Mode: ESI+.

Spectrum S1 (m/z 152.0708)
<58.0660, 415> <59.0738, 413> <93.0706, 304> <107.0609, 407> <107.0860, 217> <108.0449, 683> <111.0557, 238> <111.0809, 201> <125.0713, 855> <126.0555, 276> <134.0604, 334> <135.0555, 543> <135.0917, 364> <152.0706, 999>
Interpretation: Composition C8H10NO2+; not identified further. Observed at 1045 s.

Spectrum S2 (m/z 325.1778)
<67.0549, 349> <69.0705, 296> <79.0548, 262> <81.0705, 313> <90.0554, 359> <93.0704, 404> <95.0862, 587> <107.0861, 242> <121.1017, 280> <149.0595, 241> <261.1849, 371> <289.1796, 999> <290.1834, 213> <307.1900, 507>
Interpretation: Small ions: 121.1017 C9H13+, 107.0861 C8H11+, 95.0862 C7H11+, 93.0704 C7H9+, 90.0554 C3H8NO2+, 81.0705 C6H9+, 79.0548 C6H7+, 69.0705 C5H9+, 67.0549 C5H7+. No confident formula. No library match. Observed at 1051 s.

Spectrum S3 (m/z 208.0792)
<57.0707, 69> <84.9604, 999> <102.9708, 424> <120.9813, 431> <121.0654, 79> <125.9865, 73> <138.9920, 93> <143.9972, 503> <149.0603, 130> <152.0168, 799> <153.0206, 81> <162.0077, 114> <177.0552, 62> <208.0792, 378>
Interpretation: Mass differences fit C4H8 to 152.0168. Small ions: 121.0654 C8H9O+. No confident formula. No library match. Observed at 1055 s.

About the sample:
Sample origin: Cyrtopodium glutiniferum
MS platform: Q Exactive Plus
Preparation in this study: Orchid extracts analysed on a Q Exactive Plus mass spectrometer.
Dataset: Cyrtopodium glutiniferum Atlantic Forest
